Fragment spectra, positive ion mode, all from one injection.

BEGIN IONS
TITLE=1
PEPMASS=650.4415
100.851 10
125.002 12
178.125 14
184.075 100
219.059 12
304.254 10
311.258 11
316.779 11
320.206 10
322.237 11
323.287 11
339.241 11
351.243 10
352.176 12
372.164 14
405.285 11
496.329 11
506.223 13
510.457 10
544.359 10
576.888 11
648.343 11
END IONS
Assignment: Likely the lipid PC 25:1;O (C33H64NO9P, [M+H]+). Estimated probability 0.75. RT = 469 s.
Peak assignments: m/z 544.359 C25H55NO9P+ (loss of C8H10); m/z 352.176 C18H26NO6+; m/z 322.237 C19H32NO3+; m/z 320.206 C15H30NO6+; m/z 311.258 C19H35O3+

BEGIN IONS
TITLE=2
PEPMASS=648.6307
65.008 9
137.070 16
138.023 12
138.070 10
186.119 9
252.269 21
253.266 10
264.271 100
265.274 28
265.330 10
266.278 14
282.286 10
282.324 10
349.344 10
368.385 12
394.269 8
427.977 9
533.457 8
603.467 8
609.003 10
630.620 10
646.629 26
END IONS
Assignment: The ion is C42H82NO3+. Much of the strong signal is not assigned to this ion. RT = 772 s

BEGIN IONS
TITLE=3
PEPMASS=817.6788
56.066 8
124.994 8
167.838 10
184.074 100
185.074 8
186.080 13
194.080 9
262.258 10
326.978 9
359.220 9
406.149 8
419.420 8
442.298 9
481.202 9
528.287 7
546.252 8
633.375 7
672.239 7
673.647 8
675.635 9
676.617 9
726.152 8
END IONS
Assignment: A weak lead: PC O-38:2, C46H90NO7P, [M+NH4]+. Estimated probability 0.58. RT = 432 s.
Peak assignments: m/z 194.080 C10H12NO3+; m/z 184.074 C5H15NO4P+

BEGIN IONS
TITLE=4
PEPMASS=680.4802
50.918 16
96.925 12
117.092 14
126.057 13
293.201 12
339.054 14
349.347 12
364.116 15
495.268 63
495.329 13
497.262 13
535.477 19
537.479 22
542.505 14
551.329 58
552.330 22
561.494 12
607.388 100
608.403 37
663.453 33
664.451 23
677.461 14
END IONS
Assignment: Tentative composition C42H67NO4P+. Likely class: Organic phosphoric acids and derivatives. Estimated probability 0.58. RT = 544 s.
Peak assignments: m/z 664.451 C41H63NO4P+ (loss of CH4); m/z 663.453 C42H64O4P+ (loss of NH3); m/z 607.388 C38H56O4P+ (loss of C4H11N); m/z 551.329 C34H48O4P+ (loss of C8H19N); m/z 495.268 C30H40O4P+ (loss of C12H27N); m/z 349.347 C24H45O+

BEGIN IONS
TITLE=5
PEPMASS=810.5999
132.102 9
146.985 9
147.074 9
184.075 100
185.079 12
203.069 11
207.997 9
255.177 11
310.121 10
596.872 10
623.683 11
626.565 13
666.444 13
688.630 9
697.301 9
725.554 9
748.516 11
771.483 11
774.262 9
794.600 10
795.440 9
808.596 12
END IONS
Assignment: Likely the lipid PC 38:4 (C46H84NO8P, [M+H]+). Estimated probability 0.75. RT = 458 s.
Peak assignments: m/z 725.554 C42H78O7P+ (loss of C4H7NO); m/z 666.444 C37H65NO7P+ (loss of C9H20O); m/z 203.069 C5H16O6P+; m/z 184.075 C12H10NO+; m/z 146.985 C4H4O4P+; m/z 132.102 C6H14NO2+

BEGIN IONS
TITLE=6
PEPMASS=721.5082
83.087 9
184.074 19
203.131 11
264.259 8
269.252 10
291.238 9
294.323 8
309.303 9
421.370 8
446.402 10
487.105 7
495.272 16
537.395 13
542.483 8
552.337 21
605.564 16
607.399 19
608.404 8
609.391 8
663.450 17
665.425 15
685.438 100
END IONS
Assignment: Tentative composition C44H70N2O4P+. This ion alone may not settle the call. Much of the strong signal is not assigned to this ion. RT = 772 s

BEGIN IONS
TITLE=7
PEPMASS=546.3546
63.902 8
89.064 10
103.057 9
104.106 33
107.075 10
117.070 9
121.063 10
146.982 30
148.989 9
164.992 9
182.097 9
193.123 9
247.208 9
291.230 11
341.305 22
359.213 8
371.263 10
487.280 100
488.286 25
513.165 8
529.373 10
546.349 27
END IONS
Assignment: A weak lead: LPC 18:0, C26H54NO7P, [M+Na]+. Estimated probability 0.69. RT = 444 s.
Peak assignments: m/z 546.349 precursor; m/z 487.280 C23H45NaO7P+ (loss of C3H9N); m/z 341.305 C21H41O3+; m/z 193.123 C12H17O2+; m/z 182.097 C13H12N+; m/z 164.992 C2H7NaO5P+; m/z 146.982 C2H5NaO4P+; m/z 121.063 C6H10NaO+; m/z 117.070 C9H9+; m/z 104.106 C5H14NO+

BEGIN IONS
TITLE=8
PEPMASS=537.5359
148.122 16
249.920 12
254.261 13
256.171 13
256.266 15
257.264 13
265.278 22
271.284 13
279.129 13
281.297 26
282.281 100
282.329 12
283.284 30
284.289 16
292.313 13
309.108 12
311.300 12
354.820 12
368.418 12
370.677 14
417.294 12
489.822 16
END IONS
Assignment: Tentative composition C34H69N2O2+. This scan alone may not settle the call. Much of the strong signal is not assigned to this ion. RT = 617 s

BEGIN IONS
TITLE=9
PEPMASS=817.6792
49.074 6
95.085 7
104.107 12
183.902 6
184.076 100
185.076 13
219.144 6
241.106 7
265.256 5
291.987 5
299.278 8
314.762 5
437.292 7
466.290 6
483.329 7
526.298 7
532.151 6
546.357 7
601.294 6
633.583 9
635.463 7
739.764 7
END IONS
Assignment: Likely the lipid PC O-38:2 (C46H90NO7P, [M+NH4]+). Estimated probability 0.75. RT = 446 s.
Peak assignments: m/z 466.290 C22H45NO7P+; m/z 184.076 C12H10NO+; m/z 104.107 C5H14NO+; m/z 95.085 C7H11+

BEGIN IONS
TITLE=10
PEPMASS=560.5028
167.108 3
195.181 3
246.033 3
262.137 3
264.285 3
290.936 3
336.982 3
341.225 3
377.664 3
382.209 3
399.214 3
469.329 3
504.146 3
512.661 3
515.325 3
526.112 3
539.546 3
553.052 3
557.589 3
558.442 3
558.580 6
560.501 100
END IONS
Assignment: The ion is C34H67NNaO3+. This ion alone may not settle the call. RT = 754 s

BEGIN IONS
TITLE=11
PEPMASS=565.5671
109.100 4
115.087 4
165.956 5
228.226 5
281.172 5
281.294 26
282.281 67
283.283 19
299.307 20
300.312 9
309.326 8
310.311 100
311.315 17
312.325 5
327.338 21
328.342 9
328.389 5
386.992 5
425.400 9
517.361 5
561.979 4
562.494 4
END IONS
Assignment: [M+H]+ of C36H72N2O2; probably N-[2-(hexadecanoylamino)ethyl]octadecanamide, CCCCCCCCCCCCCCCCCC(=O)NCCNC(=O)CCCCCCCCCCCCCCC or a near isomer. Estimated probability 0.70. RT = 614 s.
Peak assignments: m/z 327.338 C20H43N2O+; m/z 312.325 C20H42NO+; m/z 310.311 C20H40NO+; m/z 309.326 C20H41N2+; m/z 299.307 C18H39N2O+; m/z 282.281 C18H36NO+; m/z 281.294 C18H37N2+; m/z 115.087 C5H11N2O+; m/z 109.100 C8H13+
Candidates for C36H72N2O2 [M+H]+, with the chance of each: N-[2-(hexadecanoylamino)ethyl]octadecanamide, CCCCCCCCCCCCCCCCCC(=O)NCCNC(=O)CCCCCCCCCCCCCCC: 70%; none of these: 30%

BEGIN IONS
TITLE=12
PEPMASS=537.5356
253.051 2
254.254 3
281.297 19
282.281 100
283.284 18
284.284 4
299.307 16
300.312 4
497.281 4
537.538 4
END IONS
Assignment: [M+H]+ of C34H68N2O2; a weak lead is N-[2-(hexadecanoylamino)ethyl]hexadecanamide, CCCCCCCCCCCCCCCC(=O)NCCNC(=O)CCCCCCCCCCCCCCC or something close to it. Likely class: Fatty Acyls. Estimated probability 0.65. RT = 627 s.
Peak assignments: m/z 537.538 precursor; m/z 299.307 C18H39N2O+; m/z 282.281 C18H36NO+; m/z 281.297 C18H37N2+
Candidates for C34H68N2O2 [M+H]+, with the chance of each: N-[2-(hexadecanoylamino)ethyl]hexadecanamide, CCCCCCCCCCCCCCCC(=O)NCCNC(=O)CCCCCCCCCCCCCCC: 65%; none of these: 35%

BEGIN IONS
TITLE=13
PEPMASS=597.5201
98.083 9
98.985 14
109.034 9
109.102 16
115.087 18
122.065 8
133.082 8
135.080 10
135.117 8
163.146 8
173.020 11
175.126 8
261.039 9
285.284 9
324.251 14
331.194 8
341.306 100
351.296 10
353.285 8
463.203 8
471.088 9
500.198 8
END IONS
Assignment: Tentative composition C35H69N2O5+. The call may need more than this one scan. Estimated probability 0.62. RT = 422 s.
Peak assignments: m/z 341.306 C21H41O3+; m/z 324.251 C19H34NO3+; m/z 135.117 C10H15+; m/z 135.080 C9H11O+; m/z 115.087 C5H11N2O+; m/z 109.102 C8H13+

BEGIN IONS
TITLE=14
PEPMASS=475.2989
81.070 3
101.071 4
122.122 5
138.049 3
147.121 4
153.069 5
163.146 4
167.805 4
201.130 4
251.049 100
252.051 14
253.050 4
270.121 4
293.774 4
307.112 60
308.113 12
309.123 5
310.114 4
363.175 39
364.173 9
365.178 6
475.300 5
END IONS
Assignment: The ion is C28H44O4P+. This scan alone may not settle the call. RT = 495 s

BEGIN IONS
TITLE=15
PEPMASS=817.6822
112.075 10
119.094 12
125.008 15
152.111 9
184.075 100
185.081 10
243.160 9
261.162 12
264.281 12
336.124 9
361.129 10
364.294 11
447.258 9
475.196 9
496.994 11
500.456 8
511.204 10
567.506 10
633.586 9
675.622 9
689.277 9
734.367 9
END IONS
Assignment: A weak lead: PC O-38:2, C46H90NO7P, [M+NH4]+. Estimated probability 0.58. RT = 426 s.
Peak assignments: m/z 633.586 C41H77O4+ (loss of C5H17N2O3P); m/z 243.160 C13H23O4+; m/z 184.075 C12H10NO+; m/z 112.075 C6H10NO+

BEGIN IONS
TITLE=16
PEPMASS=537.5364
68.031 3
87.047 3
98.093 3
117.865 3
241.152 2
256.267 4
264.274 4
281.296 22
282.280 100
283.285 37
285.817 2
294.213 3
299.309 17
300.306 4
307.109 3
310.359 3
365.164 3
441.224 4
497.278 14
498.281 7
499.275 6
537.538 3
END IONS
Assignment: [M+H]+ of C34H68N2O2; a weak lead is N-[2-(hexadecanoylamino)ethyl]hexadecanamide, CCCCCCCCCCCCCCCC(=O)NCCNC(=O)CCCCCCCCCCCCCCC or something close to it. This scan alone may not settle the call. Estimated probability 0.56. RT = 625 s.
Peak assignments: m/z 537.538 precursor; m/z 282.280 C18H36NO+; m/z 281.296 C18H37N2+
Candidates for C34H68N2O2 [M+H]+, with the chance of each: N-[2-(hexadecanoylamino)ethyl]hexadecanamide, CCCCCCCCCCCCCCCC(=O)NCCNC(=O)CCCCCCCCCCCCCCC: 56%; 2-hexyl-N-[2-(2-hexyldecanoylamino)ethyl]decanamide, CCCCCCCCC(CCCCCC)C(=O)NCCNC(=O)C(CCCCCC)CCCCCCCC: 3%; none of these: 41%

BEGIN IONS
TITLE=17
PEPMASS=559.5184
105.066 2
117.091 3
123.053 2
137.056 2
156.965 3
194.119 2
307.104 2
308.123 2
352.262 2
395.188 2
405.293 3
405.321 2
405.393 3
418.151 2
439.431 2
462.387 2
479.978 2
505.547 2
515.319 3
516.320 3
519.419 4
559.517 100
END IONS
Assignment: The ion is C34H68N2NaO2+. This ion alone may not settle the call. RT = 632 s

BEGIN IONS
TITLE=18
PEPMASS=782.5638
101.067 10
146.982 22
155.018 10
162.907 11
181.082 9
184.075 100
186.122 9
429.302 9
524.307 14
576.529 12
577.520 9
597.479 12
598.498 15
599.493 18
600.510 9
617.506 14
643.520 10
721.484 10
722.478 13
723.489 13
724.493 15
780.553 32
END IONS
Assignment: Tentative composition C42H82NNaO8P+. The call may need more than this one scan. Estimated probability 0.53. RT = 650 s.
Peak assignments: m/z 724.493 C38H72NNaO8P+ (loss of C4H10); m/z 723.489 C39H73NaO8P+ (loss of C3H9N); m/z 524.307 C26H48NNaO6P+; m/z 429.302 C27H41O4+; m/z 184.075 C12H10NO+; m/z 181.082 C8H14NaO3+; m/z 146.982 C2H5NaO4P+

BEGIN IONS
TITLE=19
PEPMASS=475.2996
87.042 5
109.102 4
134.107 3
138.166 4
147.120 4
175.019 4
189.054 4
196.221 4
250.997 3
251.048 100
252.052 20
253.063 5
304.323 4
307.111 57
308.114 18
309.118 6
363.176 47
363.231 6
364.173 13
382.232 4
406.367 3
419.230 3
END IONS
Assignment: Tentative composition C28H44O4P+. This scan alone may not settle the call. RT = 493 s

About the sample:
Species named by the depositors: Homo sapiens
MS platform: maXis
Study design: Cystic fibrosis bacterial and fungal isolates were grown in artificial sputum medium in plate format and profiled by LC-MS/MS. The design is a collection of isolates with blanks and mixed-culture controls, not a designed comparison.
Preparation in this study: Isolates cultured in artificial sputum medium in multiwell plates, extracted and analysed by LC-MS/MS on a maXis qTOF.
Material: culture
Medium: artificial sputum medium
Dataset: CF Strains ASM Media
MassIVE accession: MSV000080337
